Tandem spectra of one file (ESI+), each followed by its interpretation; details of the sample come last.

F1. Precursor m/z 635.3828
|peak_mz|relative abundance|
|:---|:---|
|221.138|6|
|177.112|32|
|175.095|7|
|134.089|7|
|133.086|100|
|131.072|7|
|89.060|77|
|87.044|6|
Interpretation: Likely HO-PEG14-OH, OCCOCCOCCOCCOCCOCCOCCOCCOCCOCCOCCOCCOCCOCCO (C28H58O15, [M+H]+). Confidence 0.81. Retention 4.0 min.
Peak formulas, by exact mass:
- 221.138: C10H21O5+ from *CCOCCOCCOCCOCCO
- 177.112: C8H17O4+ from *CCOCCOCCOCCO
- 175.095: C8H15O4+
- 133.086: C6H13O3+ from *CCOCCOCCO
- 131.072: C6H11O3+
- 89.060: C4H9O2+ from *CCOCCO
- 87.044: C4H7O2+
Ranked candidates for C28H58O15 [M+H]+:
- HO-PEG14-OH, OCCOCCOCCOCCOCCOCCOCCOCCOCCOCCOCCOCCOCCOCCO (0.81)
- not listed (0.19)

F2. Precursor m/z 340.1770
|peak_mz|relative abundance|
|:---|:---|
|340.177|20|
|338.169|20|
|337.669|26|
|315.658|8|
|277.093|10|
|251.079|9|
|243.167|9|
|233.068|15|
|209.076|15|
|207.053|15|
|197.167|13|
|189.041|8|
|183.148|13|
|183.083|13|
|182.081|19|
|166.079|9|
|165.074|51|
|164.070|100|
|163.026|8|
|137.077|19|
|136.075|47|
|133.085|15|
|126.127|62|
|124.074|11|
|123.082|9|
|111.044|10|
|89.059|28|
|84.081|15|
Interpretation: Low-mass fragments fit 126.127 C8H16N+, 89.059 C4H9O2+, 84.081 C5H10N+. Possible markers: 89.059 (polyethylene glycol unit). Retention 4.0 min.

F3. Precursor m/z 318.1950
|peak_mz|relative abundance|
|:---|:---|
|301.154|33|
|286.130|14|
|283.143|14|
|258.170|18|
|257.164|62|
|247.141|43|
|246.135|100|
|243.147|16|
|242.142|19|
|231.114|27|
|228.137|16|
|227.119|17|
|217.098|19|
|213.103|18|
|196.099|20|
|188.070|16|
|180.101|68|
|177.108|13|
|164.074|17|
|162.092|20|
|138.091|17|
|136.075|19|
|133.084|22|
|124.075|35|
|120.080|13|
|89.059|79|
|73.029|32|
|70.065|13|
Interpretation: Low-mass fragments fit 89.059 C4H9O2+, 73.029 C3H5O2+, 70.065 C4H8N+. Possible markers: 89.059 (polyethylene glycol unit). Retention 4.0 min.

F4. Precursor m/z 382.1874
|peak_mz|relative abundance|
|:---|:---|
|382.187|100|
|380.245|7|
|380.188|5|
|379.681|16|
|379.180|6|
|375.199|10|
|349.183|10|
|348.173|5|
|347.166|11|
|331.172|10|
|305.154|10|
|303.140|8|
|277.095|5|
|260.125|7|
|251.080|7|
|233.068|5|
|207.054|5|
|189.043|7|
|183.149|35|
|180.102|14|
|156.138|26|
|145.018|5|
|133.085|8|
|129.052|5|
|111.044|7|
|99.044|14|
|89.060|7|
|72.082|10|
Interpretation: Low-mass fragments fit 89.060 C4H9O2+, 72.082 C4H10N+. Possible markers: 89.060 (polyethylene glycol unit). Retention 4.0 min.

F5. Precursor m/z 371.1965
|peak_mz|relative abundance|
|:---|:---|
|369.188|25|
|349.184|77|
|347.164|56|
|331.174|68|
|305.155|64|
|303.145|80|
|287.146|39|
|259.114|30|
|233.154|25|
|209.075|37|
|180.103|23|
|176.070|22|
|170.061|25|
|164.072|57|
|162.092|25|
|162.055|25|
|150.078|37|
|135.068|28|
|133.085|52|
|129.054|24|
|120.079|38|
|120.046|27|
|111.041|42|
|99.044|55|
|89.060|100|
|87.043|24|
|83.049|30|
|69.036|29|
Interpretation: Tentative composition C21H27N2O4+. Confidence 0.54. Retention 4.0 min.
Peak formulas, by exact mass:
- 233.154: C15H21O2+
- 180.103: C10H14NO2+
- 176.070: C10H10NO2+
- 170.061: C11H8NO+
- 164.072: C9H10NO2+
- 162.092: C10H12NO+
- 162.055: C9H8NO2+
- 129.054: C6H9O3+
- 120.046: C7H6NO+
- 99.044: C5H7O2+
- 87.043: C4H7O2+
- 83.049: C5H7O+

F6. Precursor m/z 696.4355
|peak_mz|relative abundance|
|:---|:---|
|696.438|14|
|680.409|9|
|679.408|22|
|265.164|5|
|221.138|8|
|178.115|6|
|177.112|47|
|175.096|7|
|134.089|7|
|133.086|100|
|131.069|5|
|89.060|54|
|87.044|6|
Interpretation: Likely HO-PEG15-OH, OCCOCCOCCOCCOCCOCCOCCOCCOCCOCCOCCOCCOCCOCCOCCO (C30H62O16, [M+NH4]+). Confidence 0.76. Retention 4.0 min.
Peak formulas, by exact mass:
- 696.438: precursor
- 679.408: C30H63O16+
- 265.164: C12H25O6+ from *CCOCCOCCOCCOCCOCCO
- 221.138: C10H21O5+ from *CCOCCOCCOCCOCCO
- 177.112: C8H17O4+ from *CCOCCOCCOCCO
- 175.096: C8H15O4+
- 133.086: C6H13O3+ from *CCOCCOCCO
- 131.069: C6H11O3+
- 89.060: C4H9O2+ from *CCOCCO
- 87.044: C4H7O2+
Ranked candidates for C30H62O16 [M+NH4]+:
- HO-PEG15-OH, OCCOCCOCCOCCOCCOCCOCCOCCOCCOCCOCCOCCOCCOCCOCCO (0.76)
- not listed (0.24)

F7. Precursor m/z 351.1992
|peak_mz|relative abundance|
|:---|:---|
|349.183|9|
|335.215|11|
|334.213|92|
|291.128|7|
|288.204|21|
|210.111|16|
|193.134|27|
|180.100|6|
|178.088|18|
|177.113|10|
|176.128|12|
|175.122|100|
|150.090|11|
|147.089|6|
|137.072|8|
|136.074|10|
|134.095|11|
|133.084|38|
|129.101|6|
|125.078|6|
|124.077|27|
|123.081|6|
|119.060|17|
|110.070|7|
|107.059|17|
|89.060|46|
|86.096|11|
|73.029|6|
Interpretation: Low-mass fragments fit 124.077 C7H10NO+, 89.060 C4H9O2+, 86.096 C5H12N+, 73.029 C3H5O2+. Possible markers: 89.060 (polyethylene glycol unit). Retention 4.1 min.

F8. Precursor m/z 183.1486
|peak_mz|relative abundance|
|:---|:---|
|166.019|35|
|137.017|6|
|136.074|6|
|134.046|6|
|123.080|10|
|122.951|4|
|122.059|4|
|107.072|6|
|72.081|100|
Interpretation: The ion is C10H19N2O+. A better scan would help confirm this. Confidence 0.92. Retention 4.1 min.
Peak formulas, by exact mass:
- 123.080: C8H11O+
- 72.081: C4H10N+

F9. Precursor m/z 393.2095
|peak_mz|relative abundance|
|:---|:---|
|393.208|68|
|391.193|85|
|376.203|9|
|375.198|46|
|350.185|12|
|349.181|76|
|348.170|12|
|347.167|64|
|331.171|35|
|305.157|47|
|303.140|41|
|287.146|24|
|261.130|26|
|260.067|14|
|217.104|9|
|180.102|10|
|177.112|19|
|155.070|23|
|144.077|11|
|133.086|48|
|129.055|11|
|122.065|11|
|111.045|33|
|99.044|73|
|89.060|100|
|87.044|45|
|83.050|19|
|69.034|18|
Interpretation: Tentatively Octaethylene glycol, OCCOCCOCCOCCOCCOCCOCCOCCO (C16H34O9, [M+Na]+). Confidence 0.58. Retention 4.1 min.
Peak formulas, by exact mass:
- 393.208: precursor
- 375.198: C16H32NaO8+
- 349.181: C14H30NaO8+
- 347.167: C14H28NaO8+
- 331.171: C14H28NaO7+
- 305.157: C12H26NaO7+
- 303.140: C12H24NaO7+
- 287.146: C12H24NaO6+
- 261.130: C10H22NaO6+
- 217.104: C8H18NaO5+
- 177.112: C8H17O4+
- 155.070: C8H11O3+
- 133.086: C6H13O3+
- 129.055: C6H9O3+
- 111.045: C6H7O2+
- 99.044: C5H7O2+
- 89.060: C4H9O2+
- 87.044: C4H7O2+
- 83.050: C5H7O+
- 69.034: C4H5O+

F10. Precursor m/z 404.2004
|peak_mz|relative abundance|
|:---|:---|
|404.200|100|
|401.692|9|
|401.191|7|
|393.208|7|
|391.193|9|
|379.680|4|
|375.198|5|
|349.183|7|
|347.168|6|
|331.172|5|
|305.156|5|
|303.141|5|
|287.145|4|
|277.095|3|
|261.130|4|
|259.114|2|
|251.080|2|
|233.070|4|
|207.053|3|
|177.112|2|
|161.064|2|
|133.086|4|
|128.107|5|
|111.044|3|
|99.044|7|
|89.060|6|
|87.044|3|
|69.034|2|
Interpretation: Low-mass fragments fit 89.060 C4H9O2+, 87.044 C4H7O2+. Possible markers: 89.060 (polyethylene glycol unit). Retention 4.1 min.

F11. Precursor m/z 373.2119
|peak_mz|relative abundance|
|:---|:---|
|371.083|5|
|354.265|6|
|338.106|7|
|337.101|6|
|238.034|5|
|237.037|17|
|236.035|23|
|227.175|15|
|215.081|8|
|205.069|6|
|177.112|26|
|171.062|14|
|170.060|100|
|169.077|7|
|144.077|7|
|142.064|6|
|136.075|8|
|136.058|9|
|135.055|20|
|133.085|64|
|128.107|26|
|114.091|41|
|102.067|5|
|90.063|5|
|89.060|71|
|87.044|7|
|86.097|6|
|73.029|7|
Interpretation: Tentative composition C21H29N2O4+. Confidence 0.52. Retention 4.1 min.
Peak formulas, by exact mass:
- 227.175: C12H23N2O2+
- 215.081: C12H11N2O2+
- 170.060: C11H8NO+
- 169.077: C11H9N2+
- 136.075: C8H10NO+
- 135.055: C7H7N2O+
- 128.107: C7H14NO+
- 114.091: C6H12NO+
- 87.044: C4H7O2+
- 86.097: C5H12N+
- 73.029: C3H5O2+

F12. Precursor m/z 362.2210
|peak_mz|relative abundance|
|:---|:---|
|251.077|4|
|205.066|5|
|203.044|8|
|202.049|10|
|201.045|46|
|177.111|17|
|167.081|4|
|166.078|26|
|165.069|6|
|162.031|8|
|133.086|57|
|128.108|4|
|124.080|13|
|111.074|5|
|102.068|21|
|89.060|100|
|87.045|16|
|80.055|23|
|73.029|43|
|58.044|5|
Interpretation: Low-mass fragments fit 89.060 C4H9O2+, 87.045 C4H7O2+, 73.029 C3H5O2+. Possible markers: 89.060 (polyethylene glycol unit). Retention 4.1 min.

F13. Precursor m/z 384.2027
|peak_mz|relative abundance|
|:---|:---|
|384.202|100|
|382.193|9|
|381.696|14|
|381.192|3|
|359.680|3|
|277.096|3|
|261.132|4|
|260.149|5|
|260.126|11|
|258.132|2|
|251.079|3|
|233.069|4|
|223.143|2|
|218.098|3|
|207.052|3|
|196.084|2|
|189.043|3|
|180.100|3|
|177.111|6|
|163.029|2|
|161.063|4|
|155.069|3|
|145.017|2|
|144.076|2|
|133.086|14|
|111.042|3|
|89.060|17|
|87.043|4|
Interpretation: Low-mass fragments fit 89.060 C4H9O2+, 87.043 C4H7O2+. Possible markers: 89.060 (polyethylene glycol unit). Retention 4.1 min.

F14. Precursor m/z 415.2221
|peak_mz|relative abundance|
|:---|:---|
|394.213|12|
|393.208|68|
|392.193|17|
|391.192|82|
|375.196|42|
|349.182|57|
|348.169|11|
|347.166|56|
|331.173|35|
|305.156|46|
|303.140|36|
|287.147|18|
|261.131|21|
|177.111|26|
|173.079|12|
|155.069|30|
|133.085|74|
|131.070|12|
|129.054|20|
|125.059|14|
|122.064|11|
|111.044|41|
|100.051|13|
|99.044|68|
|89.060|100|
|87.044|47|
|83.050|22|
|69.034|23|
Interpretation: Low-mass fragments fit 89.060 C4H9O2+, 87.044 C4H7O2+. Possible markers: 89.060 (polyethylene glycol unit). Retention 4.1 min.

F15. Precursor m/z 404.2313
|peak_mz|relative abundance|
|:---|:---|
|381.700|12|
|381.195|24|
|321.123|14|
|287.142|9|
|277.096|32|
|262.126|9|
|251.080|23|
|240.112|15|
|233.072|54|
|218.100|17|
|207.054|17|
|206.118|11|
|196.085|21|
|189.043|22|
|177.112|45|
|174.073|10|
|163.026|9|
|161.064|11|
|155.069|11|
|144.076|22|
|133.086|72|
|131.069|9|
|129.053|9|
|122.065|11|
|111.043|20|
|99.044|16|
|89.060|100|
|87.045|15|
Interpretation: Low-mass fragments fit 89.060 C4H9O2+, 87.045 C4H7O2+. Possible markers: 89.060 (polyethylene glycol unit). Retention 4.2 min.

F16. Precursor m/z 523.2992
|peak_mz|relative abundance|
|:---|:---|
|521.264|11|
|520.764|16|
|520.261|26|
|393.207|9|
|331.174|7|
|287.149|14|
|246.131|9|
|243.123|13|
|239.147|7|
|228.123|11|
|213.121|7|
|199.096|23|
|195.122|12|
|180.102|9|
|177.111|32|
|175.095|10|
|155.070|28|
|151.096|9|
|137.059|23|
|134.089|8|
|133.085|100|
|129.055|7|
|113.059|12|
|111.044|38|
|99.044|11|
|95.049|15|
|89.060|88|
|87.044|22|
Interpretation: Low-mass fragments fit 89.060 C4H9O2+, 87.044 C4H7O2+. Possible markers: 89.060 (polyethylene glycol unit). Retention 4.2 min.

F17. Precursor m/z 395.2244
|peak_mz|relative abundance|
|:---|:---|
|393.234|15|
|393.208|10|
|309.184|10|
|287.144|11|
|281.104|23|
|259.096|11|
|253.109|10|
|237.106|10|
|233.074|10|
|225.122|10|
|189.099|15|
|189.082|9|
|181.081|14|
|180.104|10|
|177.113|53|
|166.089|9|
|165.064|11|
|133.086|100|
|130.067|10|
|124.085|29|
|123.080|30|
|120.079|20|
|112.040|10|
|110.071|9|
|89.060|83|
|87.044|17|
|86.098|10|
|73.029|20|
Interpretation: Low-mass fragments fit 112.040 C5H6NO2+, 89.060 C4H9O2+, 87.044 C4H7O2+, 73.029 C3H5O2+. Possible markers: 89.060 (polyethylene glycol unit). Retention 4.2 min.

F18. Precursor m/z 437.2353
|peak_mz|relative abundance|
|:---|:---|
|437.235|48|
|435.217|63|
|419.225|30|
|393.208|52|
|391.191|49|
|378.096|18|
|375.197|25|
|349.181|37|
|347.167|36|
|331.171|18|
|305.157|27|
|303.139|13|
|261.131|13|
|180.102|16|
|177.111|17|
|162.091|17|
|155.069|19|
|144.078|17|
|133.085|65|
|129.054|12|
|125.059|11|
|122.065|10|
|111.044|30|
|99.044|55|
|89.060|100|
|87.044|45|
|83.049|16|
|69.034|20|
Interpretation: Precursor loses H2O to 419.225, C2H6O to 391.191. Ranked ion formulas (unconfirmed): C18H38NaO10+, score 0.58; C24H37O5S+, score 0.40. If right, neutral C18H38O10, [M+Na]+. Under C18H38NaO10+: assigned ions: 419.225 C18H36NaO9+, 393.208 C16H34NaO9+, 391.191 C16H32NaO9+, 375.197 C16H32NaO8+, 349.181 C14H30NaO8+, 347.167 C14H28NaO8+, 331.171 C14H28NaO7+, 305.157 C12H26NaO7+, 303.139 C12H24NaO7+, 261.131 C10H22NaO6+, 177.111 C8H17O4+, 155.069 C6H12NaO3+, 133.085 C6H13O3+, 129.054 C6H9O3+, 125.059 C7H9O2+, 111.044 C6H7O2+, 99.044 C5H7O2+, 89.060 C4H9O2+, 87.044 C4H7O2+, 83.049 C5H7O+, 69.034 C4H5O+. Retention 4.2 min.

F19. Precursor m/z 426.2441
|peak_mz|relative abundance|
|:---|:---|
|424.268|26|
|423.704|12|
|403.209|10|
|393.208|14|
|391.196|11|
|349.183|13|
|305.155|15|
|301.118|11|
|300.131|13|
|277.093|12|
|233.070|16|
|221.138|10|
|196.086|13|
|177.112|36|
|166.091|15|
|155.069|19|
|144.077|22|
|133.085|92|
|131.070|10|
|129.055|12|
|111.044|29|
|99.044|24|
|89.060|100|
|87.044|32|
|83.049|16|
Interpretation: Low-mass fragments fit 89.060 C4H9O2+, 87.044 C4H7O2+. Possible markers: 89.060 (polyethylene glycol unit). Retention 4.2 min.

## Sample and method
Organism or sample type: Homo sapiens
Mass spectrometer: maXis
This injection: material: feces (swab extract); method: C18 RP-UHPLC, positive ESI, Bruker maXis Impact HD; extract: 90% ethanol, resuspended in 50% methanol
Title: feeding study
Repository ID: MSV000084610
